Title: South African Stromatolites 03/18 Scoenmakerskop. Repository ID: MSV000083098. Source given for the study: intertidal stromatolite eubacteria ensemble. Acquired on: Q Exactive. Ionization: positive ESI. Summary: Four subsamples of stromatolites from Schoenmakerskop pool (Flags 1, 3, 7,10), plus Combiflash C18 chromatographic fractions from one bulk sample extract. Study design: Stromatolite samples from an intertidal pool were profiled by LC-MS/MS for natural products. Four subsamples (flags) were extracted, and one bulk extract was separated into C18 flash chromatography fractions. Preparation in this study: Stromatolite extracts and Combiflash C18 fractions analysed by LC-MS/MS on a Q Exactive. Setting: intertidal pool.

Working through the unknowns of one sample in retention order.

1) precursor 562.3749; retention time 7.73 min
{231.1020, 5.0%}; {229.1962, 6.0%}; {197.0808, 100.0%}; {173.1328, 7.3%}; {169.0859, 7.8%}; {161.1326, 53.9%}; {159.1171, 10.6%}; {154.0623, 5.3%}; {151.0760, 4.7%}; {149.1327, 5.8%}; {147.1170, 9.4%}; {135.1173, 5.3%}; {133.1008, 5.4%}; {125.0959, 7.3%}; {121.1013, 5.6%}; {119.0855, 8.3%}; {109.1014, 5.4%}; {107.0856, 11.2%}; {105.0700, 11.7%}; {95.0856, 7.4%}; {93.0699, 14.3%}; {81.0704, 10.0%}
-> Best ion formula, uncertain: C32H52NO7+.

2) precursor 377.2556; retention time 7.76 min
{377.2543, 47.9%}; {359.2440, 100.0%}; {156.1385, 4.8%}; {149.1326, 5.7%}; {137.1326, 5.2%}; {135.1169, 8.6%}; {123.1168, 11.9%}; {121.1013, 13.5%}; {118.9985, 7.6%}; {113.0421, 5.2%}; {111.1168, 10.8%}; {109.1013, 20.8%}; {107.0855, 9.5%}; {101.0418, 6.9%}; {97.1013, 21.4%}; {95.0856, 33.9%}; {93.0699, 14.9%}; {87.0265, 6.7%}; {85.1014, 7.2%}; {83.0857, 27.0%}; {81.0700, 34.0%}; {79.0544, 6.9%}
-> Formula candidates: C20H41O2S2+ (score 0.60, explains 100%); C20H33N4O3+ (score 0.10, explains 87%). If right, neutral C20H40O2S2, [M+H]+. Neutral losses: H2O to 359.2440. Small ions: 109.1013 C8H13+, 97.1013 C7H13+, 95.0856 C7H11+, 83.0857 C6H11+, 81.0700 C6H9+.

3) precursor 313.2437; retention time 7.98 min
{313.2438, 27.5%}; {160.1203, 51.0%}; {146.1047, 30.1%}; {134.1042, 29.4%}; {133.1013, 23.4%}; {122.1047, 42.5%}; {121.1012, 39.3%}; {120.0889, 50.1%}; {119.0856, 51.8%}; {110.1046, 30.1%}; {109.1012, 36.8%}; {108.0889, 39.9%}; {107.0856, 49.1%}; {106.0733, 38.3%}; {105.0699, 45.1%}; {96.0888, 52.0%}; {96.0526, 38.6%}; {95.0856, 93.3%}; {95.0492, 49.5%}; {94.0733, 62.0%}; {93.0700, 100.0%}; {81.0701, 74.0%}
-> Small ions: 107.0856 C8H11+, 95.0856 C7H11+, 95.0492 C6H7O+, 93.0700 C7H9+, 81.0701 C6H9+.

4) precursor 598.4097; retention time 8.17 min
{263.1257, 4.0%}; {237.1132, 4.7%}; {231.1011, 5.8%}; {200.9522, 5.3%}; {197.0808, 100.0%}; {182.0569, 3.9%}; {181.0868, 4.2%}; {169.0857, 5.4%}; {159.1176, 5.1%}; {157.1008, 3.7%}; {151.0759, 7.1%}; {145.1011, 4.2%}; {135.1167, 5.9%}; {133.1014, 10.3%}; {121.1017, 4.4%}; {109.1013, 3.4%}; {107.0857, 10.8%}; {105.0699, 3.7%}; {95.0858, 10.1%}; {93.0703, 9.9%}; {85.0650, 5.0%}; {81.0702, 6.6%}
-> Ion C36H56NO6+, likely [M+NH4]+ of C36H52O6; structure open.

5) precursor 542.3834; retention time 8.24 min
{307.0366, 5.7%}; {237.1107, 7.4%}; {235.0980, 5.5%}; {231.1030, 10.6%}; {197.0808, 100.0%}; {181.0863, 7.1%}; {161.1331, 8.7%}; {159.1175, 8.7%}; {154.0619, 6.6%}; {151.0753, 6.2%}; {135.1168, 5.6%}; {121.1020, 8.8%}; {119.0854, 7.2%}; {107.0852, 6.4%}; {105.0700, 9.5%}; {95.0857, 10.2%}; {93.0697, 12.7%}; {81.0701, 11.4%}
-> Best ion formula, uncertain: C33H52NO5+.

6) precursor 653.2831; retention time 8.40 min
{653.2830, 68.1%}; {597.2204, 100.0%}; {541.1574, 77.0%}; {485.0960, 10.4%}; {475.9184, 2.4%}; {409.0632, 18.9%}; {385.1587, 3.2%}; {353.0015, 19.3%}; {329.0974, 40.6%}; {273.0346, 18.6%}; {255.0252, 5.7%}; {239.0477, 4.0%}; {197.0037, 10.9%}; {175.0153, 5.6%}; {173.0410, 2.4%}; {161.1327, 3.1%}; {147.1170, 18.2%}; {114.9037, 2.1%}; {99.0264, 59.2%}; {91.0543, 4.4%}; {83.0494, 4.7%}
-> Neutral losses: C4H8 to 597.2204. Small ions: 147.1170 C11H15+.

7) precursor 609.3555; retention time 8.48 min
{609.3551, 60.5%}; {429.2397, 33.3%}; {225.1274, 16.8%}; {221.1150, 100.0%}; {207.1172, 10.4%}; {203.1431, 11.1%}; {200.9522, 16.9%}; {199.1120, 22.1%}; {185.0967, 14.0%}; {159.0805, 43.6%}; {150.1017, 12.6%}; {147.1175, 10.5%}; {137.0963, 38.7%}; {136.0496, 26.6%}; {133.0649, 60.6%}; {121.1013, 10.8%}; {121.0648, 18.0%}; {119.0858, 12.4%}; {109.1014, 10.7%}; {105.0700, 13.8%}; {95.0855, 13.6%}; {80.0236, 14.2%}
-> Formula candidates: C38H50NaO5+ (score 0.09, explains 96%). Small ions: 137.0963 C9H13O+, 121.0648 C8H9O+, 119.0858 C9H11+, 105.0700 C8H9+, 95.0855 C7H11+.

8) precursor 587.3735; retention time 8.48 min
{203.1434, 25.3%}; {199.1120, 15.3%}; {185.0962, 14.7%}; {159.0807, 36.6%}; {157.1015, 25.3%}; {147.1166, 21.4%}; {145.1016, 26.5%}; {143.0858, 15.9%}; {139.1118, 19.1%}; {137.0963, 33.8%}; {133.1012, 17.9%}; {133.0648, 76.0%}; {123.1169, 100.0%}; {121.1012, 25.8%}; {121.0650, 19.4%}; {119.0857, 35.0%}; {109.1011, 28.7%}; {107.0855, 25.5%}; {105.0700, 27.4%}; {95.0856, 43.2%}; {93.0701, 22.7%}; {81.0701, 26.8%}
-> Formula candidates: C38H51O5+ (score 0.86, explains 100%). If right, neutral C38H50O5, [M+H]+. Small ions: 137.0963 C9H13O+, 123.1169 C9H15+, 119.0857 C9H11+, 109.1011 C8H13+, 95.0856 C7H11+.

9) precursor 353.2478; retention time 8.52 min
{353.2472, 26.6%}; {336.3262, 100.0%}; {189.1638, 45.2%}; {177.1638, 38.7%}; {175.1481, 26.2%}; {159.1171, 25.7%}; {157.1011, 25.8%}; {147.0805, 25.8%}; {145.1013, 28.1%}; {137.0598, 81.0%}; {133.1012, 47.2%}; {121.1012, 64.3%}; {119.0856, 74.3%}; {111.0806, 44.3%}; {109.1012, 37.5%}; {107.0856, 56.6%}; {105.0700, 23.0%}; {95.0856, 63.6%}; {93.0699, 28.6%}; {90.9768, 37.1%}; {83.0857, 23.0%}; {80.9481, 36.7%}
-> Composition C24H33O2+; not identified further.

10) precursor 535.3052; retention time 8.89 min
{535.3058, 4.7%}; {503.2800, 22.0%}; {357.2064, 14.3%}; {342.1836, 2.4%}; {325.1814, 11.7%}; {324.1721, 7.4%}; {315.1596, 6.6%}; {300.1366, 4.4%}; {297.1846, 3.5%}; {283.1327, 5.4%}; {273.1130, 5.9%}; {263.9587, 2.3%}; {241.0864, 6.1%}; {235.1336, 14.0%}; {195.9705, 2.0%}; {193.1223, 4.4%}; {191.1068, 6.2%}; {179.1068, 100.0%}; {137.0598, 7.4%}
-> Formula candidates: C33H43O6+ (score 0.79, explains 84%). Neutral losses: CH4O to 503.2800.

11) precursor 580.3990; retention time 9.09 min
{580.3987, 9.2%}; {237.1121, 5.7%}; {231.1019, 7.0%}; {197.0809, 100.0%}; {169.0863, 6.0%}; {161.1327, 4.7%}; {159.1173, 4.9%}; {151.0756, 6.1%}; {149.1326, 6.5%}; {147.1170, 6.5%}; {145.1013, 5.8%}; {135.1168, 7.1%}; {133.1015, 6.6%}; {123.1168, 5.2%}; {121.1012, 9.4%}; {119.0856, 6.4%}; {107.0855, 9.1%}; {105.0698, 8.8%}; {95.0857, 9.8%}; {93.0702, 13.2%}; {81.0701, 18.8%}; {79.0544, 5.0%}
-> Best ion formula, uncertain: C36H54NO5+.

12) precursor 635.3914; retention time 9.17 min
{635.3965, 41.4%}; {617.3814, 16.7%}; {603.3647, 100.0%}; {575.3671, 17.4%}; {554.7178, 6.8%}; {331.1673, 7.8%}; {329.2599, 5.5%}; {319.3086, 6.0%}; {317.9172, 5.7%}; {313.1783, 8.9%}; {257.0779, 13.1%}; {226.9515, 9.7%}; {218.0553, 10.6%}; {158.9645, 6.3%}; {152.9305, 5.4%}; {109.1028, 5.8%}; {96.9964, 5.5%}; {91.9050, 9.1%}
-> Neutral losses: H2O to 617.3814, CH4O to 603.3647.

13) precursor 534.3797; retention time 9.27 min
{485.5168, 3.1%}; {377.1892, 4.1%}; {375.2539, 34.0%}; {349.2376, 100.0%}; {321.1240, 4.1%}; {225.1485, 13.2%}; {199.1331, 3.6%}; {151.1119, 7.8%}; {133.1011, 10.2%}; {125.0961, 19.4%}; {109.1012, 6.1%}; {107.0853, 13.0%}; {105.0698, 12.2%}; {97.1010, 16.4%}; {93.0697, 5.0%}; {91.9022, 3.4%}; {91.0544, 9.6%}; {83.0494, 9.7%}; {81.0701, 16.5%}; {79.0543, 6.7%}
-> Best ion formula, uncertain: C31H52NO6+.

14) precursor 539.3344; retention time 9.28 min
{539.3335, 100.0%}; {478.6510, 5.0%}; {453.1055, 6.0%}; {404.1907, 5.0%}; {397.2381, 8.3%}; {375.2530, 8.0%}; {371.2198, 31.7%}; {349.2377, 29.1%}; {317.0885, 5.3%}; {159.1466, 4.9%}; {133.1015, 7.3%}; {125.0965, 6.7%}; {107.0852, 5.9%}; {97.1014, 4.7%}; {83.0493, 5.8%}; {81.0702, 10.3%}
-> Best ion formula, uncertain: C31H48NaO6+.

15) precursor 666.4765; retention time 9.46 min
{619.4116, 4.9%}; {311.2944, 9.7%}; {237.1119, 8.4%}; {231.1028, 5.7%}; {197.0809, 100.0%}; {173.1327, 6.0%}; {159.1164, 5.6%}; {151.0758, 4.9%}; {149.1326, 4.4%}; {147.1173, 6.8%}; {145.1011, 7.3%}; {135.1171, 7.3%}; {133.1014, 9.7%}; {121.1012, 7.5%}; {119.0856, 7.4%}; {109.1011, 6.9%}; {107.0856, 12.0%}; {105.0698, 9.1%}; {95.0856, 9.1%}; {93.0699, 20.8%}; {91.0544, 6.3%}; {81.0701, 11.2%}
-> Ion C41H64NO6+, likely [M+NH4]+ of C41H60O6; structure open.

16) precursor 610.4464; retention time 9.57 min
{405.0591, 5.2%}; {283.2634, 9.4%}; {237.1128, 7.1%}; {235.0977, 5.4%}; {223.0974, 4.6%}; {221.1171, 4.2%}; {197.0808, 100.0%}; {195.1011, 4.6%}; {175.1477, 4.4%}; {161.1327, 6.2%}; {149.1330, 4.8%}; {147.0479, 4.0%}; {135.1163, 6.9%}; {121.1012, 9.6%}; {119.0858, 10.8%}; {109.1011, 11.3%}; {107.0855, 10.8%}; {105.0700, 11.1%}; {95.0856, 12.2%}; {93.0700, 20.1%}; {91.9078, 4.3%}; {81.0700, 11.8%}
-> Best ion formula, uncertain: C33H65NNaO5S+. This ion alone may not settle the call.

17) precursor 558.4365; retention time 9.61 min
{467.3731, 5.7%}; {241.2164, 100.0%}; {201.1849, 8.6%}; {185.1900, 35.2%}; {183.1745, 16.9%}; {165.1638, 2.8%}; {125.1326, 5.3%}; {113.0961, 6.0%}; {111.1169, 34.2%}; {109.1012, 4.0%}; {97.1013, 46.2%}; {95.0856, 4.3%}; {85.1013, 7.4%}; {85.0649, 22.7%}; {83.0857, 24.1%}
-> Formula candidates: C31H60NO7+ (score 0.89, explains 100%). Small ions: 111.1169 C8H15+, 97.1013 C7H13+, 85.1013 C6H13+, 85.0649 C5H9O+, 83.0857 C6H11+.

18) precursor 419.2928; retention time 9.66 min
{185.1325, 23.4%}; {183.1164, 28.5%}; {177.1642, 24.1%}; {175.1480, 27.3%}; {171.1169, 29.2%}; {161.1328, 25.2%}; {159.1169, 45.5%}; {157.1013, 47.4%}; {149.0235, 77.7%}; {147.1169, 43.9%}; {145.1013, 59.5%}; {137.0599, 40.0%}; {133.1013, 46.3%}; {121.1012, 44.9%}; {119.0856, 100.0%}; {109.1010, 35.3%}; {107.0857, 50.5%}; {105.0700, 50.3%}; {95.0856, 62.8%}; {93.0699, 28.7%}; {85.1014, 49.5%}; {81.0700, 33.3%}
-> Formula candidates: C22H44O5P+ (score 0.14, explains 100%). Small ions: 145.1013 C11H13+, 119.0856 C9H11+, 107.0857 C8H11+, 105.0700 C8H9+, 95.0856 C7H11+.

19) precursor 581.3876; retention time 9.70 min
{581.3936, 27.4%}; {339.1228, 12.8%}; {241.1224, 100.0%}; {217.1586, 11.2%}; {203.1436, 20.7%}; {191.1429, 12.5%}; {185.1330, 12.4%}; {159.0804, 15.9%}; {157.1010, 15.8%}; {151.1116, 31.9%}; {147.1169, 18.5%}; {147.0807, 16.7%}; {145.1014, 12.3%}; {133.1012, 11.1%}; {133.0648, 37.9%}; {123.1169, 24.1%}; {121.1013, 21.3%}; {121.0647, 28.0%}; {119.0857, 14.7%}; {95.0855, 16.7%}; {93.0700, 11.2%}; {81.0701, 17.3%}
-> Formula candidates: C29H57O11+ (score 0.21, explains 96%). Small ions: 151.1116 C10H15O+, 147.1169 C11H15+, 123.1169 C9H15+, 121.0647 C8H9O+, 81.0701 C6H9+.

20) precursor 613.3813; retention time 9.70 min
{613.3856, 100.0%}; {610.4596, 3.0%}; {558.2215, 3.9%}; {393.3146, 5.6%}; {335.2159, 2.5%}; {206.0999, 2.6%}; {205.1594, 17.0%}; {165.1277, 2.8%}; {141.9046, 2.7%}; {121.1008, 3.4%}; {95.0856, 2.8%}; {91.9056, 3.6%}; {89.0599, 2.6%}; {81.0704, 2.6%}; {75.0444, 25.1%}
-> Small ions: 165.1277 C11H17O+, 95.0856 C7H11+, 89.0599 C4H9O2+, 81.0704 C6H9+, 75.0444 C3H7O2+.

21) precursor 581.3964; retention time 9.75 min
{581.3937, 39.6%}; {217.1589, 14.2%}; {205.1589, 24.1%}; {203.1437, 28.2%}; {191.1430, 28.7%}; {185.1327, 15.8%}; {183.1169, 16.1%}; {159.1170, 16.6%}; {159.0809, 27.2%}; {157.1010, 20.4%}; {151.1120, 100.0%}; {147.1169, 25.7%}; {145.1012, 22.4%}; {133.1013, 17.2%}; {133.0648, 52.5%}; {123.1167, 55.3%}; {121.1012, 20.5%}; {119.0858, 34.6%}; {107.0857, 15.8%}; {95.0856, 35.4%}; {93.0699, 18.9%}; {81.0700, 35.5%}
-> Ion C40H53O3+, likely [M+H]+ of C40H52O3; structure open. Likely class: Prenol lipids. A better scan would help confirm this.
Structure candidates for C40H52O3 [M+H]+, most likely first: Phoenicoxanthin, CC(C=CC=C(C)C=CC1=C(C)C(=O)CCC1(C)C)=CC=CC=C(C)C=CC=C(C)C=CC1=C(C)C(=O)C(O)CC1(C)C (0.12); something else (0.88)

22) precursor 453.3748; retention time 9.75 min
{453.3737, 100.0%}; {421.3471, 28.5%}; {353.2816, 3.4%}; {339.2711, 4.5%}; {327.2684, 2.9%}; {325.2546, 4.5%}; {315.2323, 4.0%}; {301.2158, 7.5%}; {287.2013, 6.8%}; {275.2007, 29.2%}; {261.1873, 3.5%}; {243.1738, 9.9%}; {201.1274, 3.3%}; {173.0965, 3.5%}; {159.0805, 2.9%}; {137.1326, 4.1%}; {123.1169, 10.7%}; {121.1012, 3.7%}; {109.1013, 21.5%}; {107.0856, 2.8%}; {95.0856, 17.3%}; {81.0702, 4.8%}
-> Small ions: 137.1326 C10H17+, 123.1169 C9H15+, 109.1013 C8H13+, 95.0856 C7H11+, 81.0702 C6H9+.
